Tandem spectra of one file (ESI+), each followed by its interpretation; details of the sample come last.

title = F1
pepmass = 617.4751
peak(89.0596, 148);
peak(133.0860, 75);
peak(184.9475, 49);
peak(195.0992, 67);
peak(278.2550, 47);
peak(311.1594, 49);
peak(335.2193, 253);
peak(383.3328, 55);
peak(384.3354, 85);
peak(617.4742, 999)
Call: C36H66NaO6+; most likely C36H66O6 as [M+Na]+. No structure assigned. Another ion of the same compound would help confirm this. tR 4.9 min. Collision energy 35.
Peak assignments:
  617.4742 precursor
  335.2193 C18H32NaO4+
  195.0992 C9H16NaO3+

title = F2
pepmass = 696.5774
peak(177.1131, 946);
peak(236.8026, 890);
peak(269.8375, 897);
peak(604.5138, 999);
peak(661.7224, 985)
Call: Ion formula probably C41H78NO7+. This scan alone may not settle the call. Much of the strong signal is not assigned to this ion. tR 4.7 min. Collision energy 35.

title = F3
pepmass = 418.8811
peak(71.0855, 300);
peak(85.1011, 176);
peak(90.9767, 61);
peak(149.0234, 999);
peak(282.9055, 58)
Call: Fragments with one fitting formula: 85.1011 C6H13+, 71.0855 C5H11+. The spectrum may be mixed. tR 4.7 min. Collision energy 35.

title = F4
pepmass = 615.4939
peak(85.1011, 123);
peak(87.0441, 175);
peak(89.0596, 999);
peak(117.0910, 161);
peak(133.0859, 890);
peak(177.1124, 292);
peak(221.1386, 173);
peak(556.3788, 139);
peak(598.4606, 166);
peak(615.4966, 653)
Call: Fragments with one fitting formula: 117.0910 C6H13O2+, 89.0596 C4H9O2+, 87.0441 C4H7O2+, 85.1011 C6H13+. Often a marker: 89.0596 (polyethylene glycol unit); isomers are possible. Candidate ion formulas, none certain: C34H67N2O7+ (54% of fragment height). The spectrum may be mixed. tR 4.8 min. Collision energy 35.

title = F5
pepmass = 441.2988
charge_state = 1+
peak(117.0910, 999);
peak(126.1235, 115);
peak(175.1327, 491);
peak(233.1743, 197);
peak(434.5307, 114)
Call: Ion formula probably C26H42NaO4+. Likely class: Benzene and substituted derivatives. This scan alone may not settle the call. tR 4.7 min. Collision energy 35.
Possible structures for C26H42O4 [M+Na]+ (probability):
  Diisononyl phthalate, CC(C)CCCCCCOC(=O)c1ccccc1C(=O)OCCCCCCC(C)C (0.35)
  bis(2-ethylheptyl) benzene-1,2-dicarboxylate, CCCCCC(CC)COC(=O)c1ccccc1C(=O)OCC(CC)CCCCC (0.03)
  Bis(3,5,5-trimethylhexyl) phthalate, CC(CCOC(=O)c1ccccc1C(=O)OCCC(C)CC(C)(C)C)CC(C)(C)C (0.03)
  other (0.59)
Peak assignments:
  233.1743 C12H25O4+
  175.1327 C9H19O3+
  117.0910 C6H13O2+

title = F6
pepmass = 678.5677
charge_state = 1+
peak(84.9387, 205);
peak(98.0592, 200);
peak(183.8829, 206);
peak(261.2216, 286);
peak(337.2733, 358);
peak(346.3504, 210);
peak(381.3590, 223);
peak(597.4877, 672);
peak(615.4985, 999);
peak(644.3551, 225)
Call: Ion formula probably C41H76NO6+. This scan alone may not settle the call. tR 4.7 min. Collision energy 35.
Peak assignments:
  615.4985 C39H67O5+
  597.4877 C39H65O4+
  337.2733 C21H37O3+
  261.2216 C18H29O+

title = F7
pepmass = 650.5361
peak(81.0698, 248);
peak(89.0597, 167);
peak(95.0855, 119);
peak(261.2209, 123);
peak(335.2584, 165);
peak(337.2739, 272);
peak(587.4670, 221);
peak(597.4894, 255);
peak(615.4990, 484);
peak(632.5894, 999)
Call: The ion is C39H72NO6+. Likely class: Glycerolipids. This scan alone may not settle the call. The spectrum may be mixed. tR 4.7 min. Collision energy 35.
Peak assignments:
  615.4990 C39H67O5+
  597.4894 C39H65O4+
  587.4670 C37H63O5+
  337.2739 C21H37O3+
  335.2584 C21H35O3+
  261.2209 C18H29O+
  95.0855 C7H11+
  81.0698 C6H9+

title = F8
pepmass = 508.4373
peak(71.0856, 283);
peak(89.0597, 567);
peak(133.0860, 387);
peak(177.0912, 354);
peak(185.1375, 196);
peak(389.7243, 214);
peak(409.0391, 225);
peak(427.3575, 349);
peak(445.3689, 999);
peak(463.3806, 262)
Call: Ion formula probably C31H58NO4+. tR 4.9 min. Collision energy 35.
Peak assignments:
  445.3689 C29H49O3+
  427.3575 C29H47O2+
  177.0912 C11H13O2+
  71.0856 C5H11+

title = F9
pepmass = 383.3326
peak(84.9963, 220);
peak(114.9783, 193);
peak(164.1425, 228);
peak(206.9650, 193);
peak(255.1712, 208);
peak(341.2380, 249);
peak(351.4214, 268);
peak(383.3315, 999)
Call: The ion is C27H43O+. This scan alone may not settle the call. Much of the strong signal is not assigned to this ion. tR 4.8 min. Collision energy 35.

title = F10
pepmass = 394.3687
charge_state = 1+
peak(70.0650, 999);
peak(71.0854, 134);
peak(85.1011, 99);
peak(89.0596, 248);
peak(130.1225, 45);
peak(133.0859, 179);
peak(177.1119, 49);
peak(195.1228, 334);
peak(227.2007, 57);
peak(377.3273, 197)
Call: Fragments with one fitting formula: 89.0596 C4H9O2+, 85.1011 C6H13+, 71.0854 C5H11+, 70.0650 C4H8N+. Often a marker: 89.0596 (polyethylene glycol unit), 70.0650 (proline immonium); isomers are possible. The spectrum may be mixed. tR 4.8 min. Collision energy 35.

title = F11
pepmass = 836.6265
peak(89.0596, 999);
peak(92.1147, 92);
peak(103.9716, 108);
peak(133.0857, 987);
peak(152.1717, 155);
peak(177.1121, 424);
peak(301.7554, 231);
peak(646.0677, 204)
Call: Fragments with one fitting formula: 89.0596 C4H9O2+. Often a marker: 89.0596 (polyethylene glycol unit); isomers are possible. tR 4.8 min. Collision energy 35.

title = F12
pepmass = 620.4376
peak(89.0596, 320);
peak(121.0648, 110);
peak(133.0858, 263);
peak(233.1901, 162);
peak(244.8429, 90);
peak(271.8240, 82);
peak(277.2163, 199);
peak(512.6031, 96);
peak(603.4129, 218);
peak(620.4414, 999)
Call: Fragments with one fitting formula: 121.0648 C8H9O+, 89.0596 C4H9O2+. Often a marker: 89.0596 (polyethylene glycol unit); isomers are possible. tR 4.7 min. Collision energy 35.

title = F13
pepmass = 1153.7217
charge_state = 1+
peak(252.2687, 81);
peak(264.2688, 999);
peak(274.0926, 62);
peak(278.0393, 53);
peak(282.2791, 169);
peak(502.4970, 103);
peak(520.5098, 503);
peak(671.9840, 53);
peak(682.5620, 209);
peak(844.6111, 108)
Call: Tentatively GM3 d18:1/16:0, CCCCCCCCCCCCCC=CC(O)C(COC1OC(CO)C(OC2OC(CO)C(O)C(OC3(C(=O)O)CC(O)C(NC(C)=O)C(C(O)C(O)CO)O3)C2O)C(O)C1O)NC(=O)CCCCCCCCCCCCCCC or a related isomer (C57H104N2O21, [M+H]+). tR 4.7 min. Collision energy 35.
Possible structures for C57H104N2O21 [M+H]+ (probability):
  GM3 d18:1/16:0, CCCCCCCCCCCCCC=CC(O)C(COC1OC(CO)C(OC2OC(CO)C(O)C(OC3(C(=O)O)CC(O)C(NC(C)=O)C(C(O)C(O)CO)O3)C2O)C(O)C1O)NC(=O)CCCCCCCCCCCCCCC (0.56)
  other (0.44)
Peak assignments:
  682.5620 C40H76NO7+
  502.4970 C34H64NO+
  282.2791 C18H36NO+
  274.0926 C11H16NO7+
  264.2688 C18H34N+
  252.2687 C17H34N+

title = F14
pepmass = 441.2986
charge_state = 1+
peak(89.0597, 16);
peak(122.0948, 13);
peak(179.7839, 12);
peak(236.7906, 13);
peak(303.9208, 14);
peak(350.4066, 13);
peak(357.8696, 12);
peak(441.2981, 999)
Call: Ion formula probably C26H42NaO4+. This scan alone may not settle the call. tR 4.8 min. Collision energy 35.

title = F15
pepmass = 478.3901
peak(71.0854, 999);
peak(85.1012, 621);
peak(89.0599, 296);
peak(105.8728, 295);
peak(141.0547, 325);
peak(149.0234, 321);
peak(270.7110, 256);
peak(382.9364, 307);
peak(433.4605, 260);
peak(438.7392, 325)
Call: Ion formula probably C29H52NO4+. tR 4.7 min. Collision energy 35.
Possible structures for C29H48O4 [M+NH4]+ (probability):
  1-O-decyl 2-O-undecyl benzene-1,2-dicarboxylate, CCCCCCCCCCCOC(=O)c1ccccc1C(=O)OCCCCCCCCCC (0.22)
  other (0.78)
Peak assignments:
  149.0234 C8H5O3+
  141.0547 C7H9O3+
  85.1012 C6H13+
  71.0854 C5H11+

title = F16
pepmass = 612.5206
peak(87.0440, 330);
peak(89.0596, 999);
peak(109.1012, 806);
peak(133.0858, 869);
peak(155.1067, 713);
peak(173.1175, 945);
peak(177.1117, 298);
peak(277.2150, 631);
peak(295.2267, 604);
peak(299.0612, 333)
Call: C36H70NO6+; most likely C36H66O6 as [M+NH4]+. No structure assigned. This scan alone may not settle the call. tR 4.8 min. Collision energy 35.
Peak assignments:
  295.2267 C18H31O3+
  173.1175 C9H17O3+
  155.1067 C9H15O2+
  109.1012 C8H13+
  87.0440 C4H7O2+

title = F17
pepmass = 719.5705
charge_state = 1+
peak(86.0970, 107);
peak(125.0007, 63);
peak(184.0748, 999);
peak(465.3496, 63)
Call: C39H80N2O7P+; most likely C39H79N2O7P as [M+H]+. No structure assigned. This scan alone may not settle the call. tR 4.8 min. Collision energy 35.
Peak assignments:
  184.0748 C12H10NO+
  125.0007 C2H6O4P+
  86.0970 C5H12N+

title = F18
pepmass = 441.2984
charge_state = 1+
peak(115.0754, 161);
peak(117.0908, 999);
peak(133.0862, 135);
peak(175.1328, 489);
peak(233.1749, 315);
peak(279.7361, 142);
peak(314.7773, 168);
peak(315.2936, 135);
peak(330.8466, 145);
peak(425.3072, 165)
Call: C26H42NaO4+; most likely C26H42O4 as [M+Na]+. No structure assigned. This scan alone may not settle the call. tR 4.8 min. Collision energy 35.
Possible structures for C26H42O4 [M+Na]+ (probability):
  Diisononyl phthalate, CC(C)CCCCCCOC(=O)c1ccccc1C(=O)OCCCCCCC(C)C (0.23)
  bis(2,5-dimethylheptyl) benzene-1,2-dicarboxylate, CCC(C)CCC(C)COC(=O)c1ccccc1C(=O)OCC(C)CCC(C)CC (0.03)
  bis(2-methyloctyl) benzene-1,2-dicarboxylate, CCCCCCC(C)COC(=O)c1ccccc1C(=O)OCC(C)CCCCCC (0.03)
  other (0.71)
Peak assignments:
  233.1749 C12H25O4+
  175.1328 C9H19O3+
  117.0908 C6H13O2+
  115.0754 C6H11O2+

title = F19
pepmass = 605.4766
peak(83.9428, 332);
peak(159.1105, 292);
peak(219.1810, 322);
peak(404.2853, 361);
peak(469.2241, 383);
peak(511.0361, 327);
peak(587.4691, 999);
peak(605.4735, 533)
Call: Ion formula probably C37H65O6+. This scan alone may not settle the call. The spectrum may be mixed. tR 4.9 min. Collision energy 35.

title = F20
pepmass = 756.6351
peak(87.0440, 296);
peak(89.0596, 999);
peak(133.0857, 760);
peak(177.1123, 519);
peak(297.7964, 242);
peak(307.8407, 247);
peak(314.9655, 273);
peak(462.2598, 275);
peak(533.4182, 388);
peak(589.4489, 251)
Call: Ion formula probably C44H86NO8+. The spectrum may be mixed. tR 4.8 min. Collision energy 35.
Peak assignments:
  87.0440 C4H7O2+

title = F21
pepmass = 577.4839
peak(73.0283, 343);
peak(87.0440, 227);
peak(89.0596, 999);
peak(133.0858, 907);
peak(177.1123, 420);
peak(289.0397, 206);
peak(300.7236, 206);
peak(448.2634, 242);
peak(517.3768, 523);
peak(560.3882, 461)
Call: Ion formula probably C36H65O5+. This scan alone may not settle the call. tR 4.8 min. Collision energy 35.
Peak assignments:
  87.0440 C4H7O2+
  73.0283 C3H5O2+

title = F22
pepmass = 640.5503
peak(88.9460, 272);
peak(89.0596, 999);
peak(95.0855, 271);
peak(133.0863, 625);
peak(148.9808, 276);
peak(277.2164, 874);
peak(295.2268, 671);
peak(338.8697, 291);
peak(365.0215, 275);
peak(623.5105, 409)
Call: Fragments with one fitting formula: 95.0855 C7H11+, 89.0596 C4H9O2+. Often a marker: 89.0596 (polyethylene glycol unit); isomers are possible. tR 4.7 min. Collision energy 35.

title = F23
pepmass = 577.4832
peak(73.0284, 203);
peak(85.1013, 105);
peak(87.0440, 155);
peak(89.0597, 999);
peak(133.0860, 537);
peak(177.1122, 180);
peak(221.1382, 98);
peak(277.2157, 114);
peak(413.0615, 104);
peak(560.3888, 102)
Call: The ion is C36H65O5+. This scan alone may not settle the call. tR 4.7 min. Collision energy 35.
Peak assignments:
  277.2157 C18H29O2+
  87.0440 C4H7O2+
  85.1013 C6H13+
  73.0284 C3H5O2+

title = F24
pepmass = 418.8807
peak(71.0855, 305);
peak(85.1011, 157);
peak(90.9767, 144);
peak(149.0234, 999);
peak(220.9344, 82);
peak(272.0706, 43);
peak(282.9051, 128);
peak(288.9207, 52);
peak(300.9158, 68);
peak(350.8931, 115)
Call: Fragments with one fitting formula: 85.1011 C6H13+, 71.0855 C5H11+. The spectrum may be mixed. tR 4.9 min. Collision energy 35.

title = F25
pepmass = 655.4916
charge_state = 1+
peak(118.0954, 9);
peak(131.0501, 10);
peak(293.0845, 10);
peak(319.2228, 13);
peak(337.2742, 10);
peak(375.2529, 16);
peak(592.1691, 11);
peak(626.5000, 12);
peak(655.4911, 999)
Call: Ion formula probably C39H68NaO6+. This scan alone may not settle the call. tR 4.9 min. Collision energy 35.

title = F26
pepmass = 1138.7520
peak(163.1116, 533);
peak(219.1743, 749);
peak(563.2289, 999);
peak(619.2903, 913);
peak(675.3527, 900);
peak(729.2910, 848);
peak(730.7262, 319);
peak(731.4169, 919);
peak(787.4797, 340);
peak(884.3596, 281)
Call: Fragments with one fitting formula: 163.1116 C11H15O+. tR 4.8 min. Collision energy 35.

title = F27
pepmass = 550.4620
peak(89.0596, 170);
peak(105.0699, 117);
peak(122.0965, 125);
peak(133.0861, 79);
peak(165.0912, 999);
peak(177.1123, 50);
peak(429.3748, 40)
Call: Ion formula probably C37H60NO2+. The spectrum may be mixed. tR 4.9 min. Collision energy 35.
Peak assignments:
  165.0912 C10H13O2+
  122.0965 C8H12N+
  105.0699 C8H9+

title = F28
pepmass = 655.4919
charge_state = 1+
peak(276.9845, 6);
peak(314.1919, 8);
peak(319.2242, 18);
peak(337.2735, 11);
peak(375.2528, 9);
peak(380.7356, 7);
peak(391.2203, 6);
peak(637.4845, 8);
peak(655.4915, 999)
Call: Ion formula probably C39H68NaO6+. This scan alone may not settle the call. tR 4.8 min. Collision energy 35.
Peak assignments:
  655.4915 precursor
  375.2528 C23H35O4+
  337.2735 C21H37O3+
  319.2242 C18H32NaO3+

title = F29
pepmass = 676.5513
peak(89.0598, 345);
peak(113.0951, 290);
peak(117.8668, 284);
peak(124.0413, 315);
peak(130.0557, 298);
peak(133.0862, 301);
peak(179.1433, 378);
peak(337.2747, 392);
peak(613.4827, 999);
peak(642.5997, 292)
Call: Ion formula probably C41H74NO6+. tR 4.9 min. Collision energy 35.
Peak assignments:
  613.4827 C39H65O5+
  337.2747 C21H37O3+
  179.1433 C12H19O+

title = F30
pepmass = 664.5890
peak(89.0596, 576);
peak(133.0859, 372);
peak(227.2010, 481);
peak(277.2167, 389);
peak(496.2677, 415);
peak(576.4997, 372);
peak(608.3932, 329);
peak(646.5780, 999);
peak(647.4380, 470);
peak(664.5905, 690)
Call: Ion formula probably C41H78NO5+. tR 4.7 min. Collision energy 35.
Peak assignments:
  664.5905 precursor
  646.5780 C41H76NO4+
  576.4997 C36H66NO4+
  277.2167 C18H29O2+
  227.2010 C14H27O2+

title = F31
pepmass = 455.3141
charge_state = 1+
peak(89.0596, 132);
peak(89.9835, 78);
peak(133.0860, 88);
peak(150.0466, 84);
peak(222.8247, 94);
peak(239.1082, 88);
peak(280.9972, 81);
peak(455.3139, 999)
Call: The ion is C27H44NaO4+. Another ion of the same compound would help confirm this. tR 4.8 min. Collision energy 35.

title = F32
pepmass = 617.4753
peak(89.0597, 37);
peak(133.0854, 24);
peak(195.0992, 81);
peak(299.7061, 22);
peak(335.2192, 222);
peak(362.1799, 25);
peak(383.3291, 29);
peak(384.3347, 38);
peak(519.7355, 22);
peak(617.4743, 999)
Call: C36H66NaO6+; most likely C36H66O6 as [M+Na]+. No structure assigned. Another ion of the same compound would help confirm this. tR 4.8 min. Collision energy 35.
Peak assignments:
  617.4743 precursor
  383.3291 C25H44NaO+
  335.2192 C18H32NaO4+
  195.0992 C9H16NaO3+

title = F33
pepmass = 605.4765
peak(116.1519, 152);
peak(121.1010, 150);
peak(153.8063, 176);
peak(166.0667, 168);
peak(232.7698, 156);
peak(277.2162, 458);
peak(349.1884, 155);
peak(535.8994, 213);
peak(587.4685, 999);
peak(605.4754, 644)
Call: Ion formula probably C37H65O6+. This scan alone may not settle the call. The spectrum may be mixed. tR 4.8 min. Collision energy 35.
Peak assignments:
  605.4754 precursor
  587.4685 C37H63O5+
  277.2162 C18H29O2+
  121.1010 C9H13+

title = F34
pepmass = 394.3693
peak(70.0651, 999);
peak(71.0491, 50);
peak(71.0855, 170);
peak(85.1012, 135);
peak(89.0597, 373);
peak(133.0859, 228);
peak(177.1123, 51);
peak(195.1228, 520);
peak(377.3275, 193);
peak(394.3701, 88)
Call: Fragments with one fitting formula: 89.0597 C4H9O2+, 85.1012 C6H13+, 71.0855 C5H11+, 70.0651 C4H8N+. Often a marker: 89.0597 (polyethylene glycol unit), 70.0651 (proline immonium); isomers are possible. The spectrum may be mixed. tR 4.7 min. Collision energy 35.

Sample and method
Source: Homo sapiens
Mass spectrometer: Obitrap ID-X Tribrid
Clinical group: deceased body donor
Method: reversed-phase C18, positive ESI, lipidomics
Decomposition stage: Fresh
Material: tibial bone
Time: 2-10 days (fresh, pre-placement)
Dataset: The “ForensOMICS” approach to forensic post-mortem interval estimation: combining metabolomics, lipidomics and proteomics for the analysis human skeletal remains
